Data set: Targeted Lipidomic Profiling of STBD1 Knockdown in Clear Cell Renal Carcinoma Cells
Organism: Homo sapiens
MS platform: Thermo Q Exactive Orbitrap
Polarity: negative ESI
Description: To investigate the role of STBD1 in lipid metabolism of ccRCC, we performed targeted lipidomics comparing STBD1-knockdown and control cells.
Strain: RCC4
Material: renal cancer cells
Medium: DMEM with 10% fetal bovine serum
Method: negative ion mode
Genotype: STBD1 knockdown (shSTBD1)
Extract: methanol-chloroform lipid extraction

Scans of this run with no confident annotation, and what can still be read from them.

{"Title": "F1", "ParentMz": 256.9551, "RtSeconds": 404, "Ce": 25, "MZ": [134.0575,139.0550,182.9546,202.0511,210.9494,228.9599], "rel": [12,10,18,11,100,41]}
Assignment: Likely inorganic or metal-containing ion. The spectrum may be mixed.

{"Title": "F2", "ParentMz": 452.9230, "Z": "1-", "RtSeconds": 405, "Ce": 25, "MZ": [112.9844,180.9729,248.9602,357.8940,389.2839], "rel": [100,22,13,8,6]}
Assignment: Likely salt cluster ion: C7H7O14Na6-.

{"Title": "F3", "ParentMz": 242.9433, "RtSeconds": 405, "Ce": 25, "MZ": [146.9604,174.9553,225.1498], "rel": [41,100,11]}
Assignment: Likely inorganic or metal-containing ion. This scan alone may not settle the call.

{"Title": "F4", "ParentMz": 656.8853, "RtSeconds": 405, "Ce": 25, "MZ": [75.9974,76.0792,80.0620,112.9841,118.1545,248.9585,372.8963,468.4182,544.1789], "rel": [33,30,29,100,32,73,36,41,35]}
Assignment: Likely inorganic or metal-containing ion. This scan alone may not settle the call.

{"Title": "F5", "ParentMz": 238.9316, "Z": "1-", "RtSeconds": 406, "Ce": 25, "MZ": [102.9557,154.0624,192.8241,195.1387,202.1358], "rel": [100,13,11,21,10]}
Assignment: Likely inorganic or metal-containing ion. This scan alone may not settle the call. The spectrum may be mixed.

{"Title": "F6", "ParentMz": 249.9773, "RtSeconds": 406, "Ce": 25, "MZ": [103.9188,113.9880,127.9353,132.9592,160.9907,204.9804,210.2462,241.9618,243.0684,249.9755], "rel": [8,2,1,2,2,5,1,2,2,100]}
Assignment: Likely inorganic or metal-containing ion. This scan alone may not settle the call.

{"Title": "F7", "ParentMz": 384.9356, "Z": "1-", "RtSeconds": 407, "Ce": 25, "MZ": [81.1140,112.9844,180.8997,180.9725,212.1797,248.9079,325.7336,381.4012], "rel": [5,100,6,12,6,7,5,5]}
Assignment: Likely salt cluster ion: C6O6F9Na2-.

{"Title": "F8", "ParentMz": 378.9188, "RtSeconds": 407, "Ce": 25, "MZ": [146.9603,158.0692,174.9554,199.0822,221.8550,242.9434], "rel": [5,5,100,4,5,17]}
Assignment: Likely inorganic or metal-containing ion.

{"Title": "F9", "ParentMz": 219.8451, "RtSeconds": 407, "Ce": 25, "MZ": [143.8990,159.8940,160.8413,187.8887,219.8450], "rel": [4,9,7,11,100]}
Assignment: Likely inorganic or metal-containing ion.

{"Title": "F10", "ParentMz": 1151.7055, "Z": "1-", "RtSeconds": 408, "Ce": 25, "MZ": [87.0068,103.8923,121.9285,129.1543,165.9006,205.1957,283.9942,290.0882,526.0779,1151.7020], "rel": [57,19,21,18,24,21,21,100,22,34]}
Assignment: Tentatively GM3 d18:1/16:0, CCCCCCCCCCCCCC=CC(O)C(COC1OC(CO)C(OC2OC(CO)C(O)C(OC3(C(=O)O)CC(O)C(NC(C)=O)C(C(O)C(O)CO)O3)C2O)C(O)C1O)NC(=O)CCCCCCCCCCCCCCC or a related isomer (C57H104N2O21, [M-H]-).

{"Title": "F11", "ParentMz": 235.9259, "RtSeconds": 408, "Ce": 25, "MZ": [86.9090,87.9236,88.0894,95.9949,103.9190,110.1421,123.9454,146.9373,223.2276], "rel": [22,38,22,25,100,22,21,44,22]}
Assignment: Likely inorganic or metal-containing ion.

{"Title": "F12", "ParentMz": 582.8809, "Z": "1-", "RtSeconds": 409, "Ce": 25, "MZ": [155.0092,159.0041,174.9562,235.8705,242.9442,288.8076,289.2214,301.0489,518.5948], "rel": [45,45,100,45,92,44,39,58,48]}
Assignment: Likely inorganic or metal-containing ion. This scan alone may not settle the call.

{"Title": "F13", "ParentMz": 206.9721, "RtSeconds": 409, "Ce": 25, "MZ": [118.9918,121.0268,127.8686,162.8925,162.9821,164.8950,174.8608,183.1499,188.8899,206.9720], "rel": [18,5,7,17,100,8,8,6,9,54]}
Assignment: Likely inorganic or metal-containing ion.

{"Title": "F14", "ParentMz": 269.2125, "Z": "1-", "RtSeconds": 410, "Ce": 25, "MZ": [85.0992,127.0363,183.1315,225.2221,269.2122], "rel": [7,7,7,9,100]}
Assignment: Ion formula probably C16H29O3-.

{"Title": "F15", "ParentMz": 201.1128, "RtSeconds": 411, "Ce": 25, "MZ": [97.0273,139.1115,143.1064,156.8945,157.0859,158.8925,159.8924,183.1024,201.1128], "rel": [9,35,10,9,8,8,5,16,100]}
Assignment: Ion formula probably C10H17O4-. This scan alone may not settle the call.

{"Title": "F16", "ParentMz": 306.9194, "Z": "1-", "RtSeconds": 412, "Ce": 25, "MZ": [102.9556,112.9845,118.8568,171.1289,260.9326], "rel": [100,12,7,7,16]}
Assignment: Likely inorganic or metal-containing ion.

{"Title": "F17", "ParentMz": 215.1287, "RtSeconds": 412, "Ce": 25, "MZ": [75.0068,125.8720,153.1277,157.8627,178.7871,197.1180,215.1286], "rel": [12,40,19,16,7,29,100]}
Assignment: Ion C11H19O4-, likely [M-H]- of C11H20O4; structure open.

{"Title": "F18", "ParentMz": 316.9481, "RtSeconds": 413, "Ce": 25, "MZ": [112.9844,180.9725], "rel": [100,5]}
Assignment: Likely salt cluster ion: C5HO6F6Na2-.

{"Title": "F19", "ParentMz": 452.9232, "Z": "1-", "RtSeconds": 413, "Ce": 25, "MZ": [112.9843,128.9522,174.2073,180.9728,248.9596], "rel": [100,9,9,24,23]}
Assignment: Likely salt cluster ion: C7H7O14Na6-.

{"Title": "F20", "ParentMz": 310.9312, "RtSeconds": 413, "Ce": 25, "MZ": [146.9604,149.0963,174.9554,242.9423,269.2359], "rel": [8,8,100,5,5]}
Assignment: Likely inorganic or metal-containing ion. The spectrum may be mixed.

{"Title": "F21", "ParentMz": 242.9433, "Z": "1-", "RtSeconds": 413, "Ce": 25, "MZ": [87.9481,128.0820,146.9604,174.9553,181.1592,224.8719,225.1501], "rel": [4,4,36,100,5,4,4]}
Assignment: Likely inorganic or metal-containing ion. This scan alone may not settle the call.

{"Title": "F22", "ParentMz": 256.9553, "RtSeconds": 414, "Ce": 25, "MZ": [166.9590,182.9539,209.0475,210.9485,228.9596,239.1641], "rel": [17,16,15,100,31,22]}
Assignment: Likely inorganic or metal-containing ion.

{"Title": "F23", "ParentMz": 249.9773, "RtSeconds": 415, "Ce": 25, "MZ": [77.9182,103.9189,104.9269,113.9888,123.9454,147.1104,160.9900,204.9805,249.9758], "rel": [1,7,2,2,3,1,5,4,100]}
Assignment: Likely inorganic or metal-containing ion.

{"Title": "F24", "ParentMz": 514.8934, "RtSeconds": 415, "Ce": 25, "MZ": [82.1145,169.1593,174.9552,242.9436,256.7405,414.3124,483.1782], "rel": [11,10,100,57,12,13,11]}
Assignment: Likely inorganic or metal-containing ion.

{"Title": "F25", "ParentMz": 807.5014, "Z": "1-", "RtSeconds": 415, "Ce": 25, "MZ": [207.1411,241.0122,269.2482,281.2492,296.2478,416.4126,807.4987], "rel": [12,28,20,25,14,12,100], "label": ["","C6H10O8P-","C17H33O2-","C18H33O2-","","","C41H76O13P- (precursor)"]}
Assignment: Likely the lipid PI 32:1 (C41H77O13P, [M-H]-). This scan alone may not settle the call.

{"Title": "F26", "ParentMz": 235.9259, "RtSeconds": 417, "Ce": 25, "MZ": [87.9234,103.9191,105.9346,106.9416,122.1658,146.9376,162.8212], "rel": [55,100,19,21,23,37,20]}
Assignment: Likely inorganic or metal-containing ion.

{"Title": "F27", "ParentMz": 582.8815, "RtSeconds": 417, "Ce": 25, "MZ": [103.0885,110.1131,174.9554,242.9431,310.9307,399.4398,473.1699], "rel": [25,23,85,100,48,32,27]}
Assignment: Likely inorganic or metal-containing ion. This scan alone may not settle the call.

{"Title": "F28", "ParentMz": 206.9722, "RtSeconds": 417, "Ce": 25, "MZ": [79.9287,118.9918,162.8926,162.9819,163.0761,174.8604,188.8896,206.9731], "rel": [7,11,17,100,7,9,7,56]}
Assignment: Likely inorganic or metal-containing ion.

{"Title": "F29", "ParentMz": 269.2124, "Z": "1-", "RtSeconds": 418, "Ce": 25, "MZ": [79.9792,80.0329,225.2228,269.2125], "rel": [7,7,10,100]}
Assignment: The ion is C16H29O3-.
